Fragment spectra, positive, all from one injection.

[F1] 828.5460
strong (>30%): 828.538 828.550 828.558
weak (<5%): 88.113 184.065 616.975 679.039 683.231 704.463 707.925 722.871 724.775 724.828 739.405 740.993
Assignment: Best ion formula, uncertain: C48H79NO8P+. A better scan would help confirm this. Retention time: 6.9 min.

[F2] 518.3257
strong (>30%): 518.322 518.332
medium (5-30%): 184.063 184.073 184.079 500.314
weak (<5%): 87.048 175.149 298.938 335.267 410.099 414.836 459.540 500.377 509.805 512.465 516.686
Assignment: Tentatively the lipid LPC 18:3 (C26H48NO7P, [M+H]+). Retention time: 1.8 min.

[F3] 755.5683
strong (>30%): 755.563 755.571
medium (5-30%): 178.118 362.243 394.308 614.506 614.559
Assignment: Tentatively the lipid PE-Cer 40:4;O3 (C42H79N2O7P, [M+H]+). (p = 0.54). Retention time: 12.6 min.
Fragment ions: m/z 755.571 C42H80N2O7P+ precursor; m/z 755.563 C42H80N2O7P+ precursor; m/z 362.243 C18H37NO4P+

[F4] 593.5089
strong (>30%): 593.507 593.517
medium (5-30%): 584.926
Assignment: Reads as inorganic or metal-containing ion. A better scan would help confirm this. (p = 0.78). Retention time: 5.6 min.

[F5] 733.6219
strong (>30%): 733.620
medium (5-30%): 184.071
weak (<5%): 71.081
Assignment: Best ion formula, uncertain: C41H86N2O6P+. Retention time: 11.6 min.

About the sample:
Species: Homo sapiens
Preparation in this study: Plasma lipid extraction; UPLC (ACQUITY H-Class) coupled to TripleTOF 5600 mass spectrometer.
Study design: Plasma lipidomics of women with cervical intraepithelial neoplasia grades 1 and 2/3, cervical cancer, and healthy controls. The study asks how plasma lipids change along progression from normal to precancer to cancer.
Sample: material: plasma; clinical group: cervical cancer
Project: Comparable plasma lipid changes in patients with high-grade cervical intraepithelial neoplasia and patients with cervical cancer
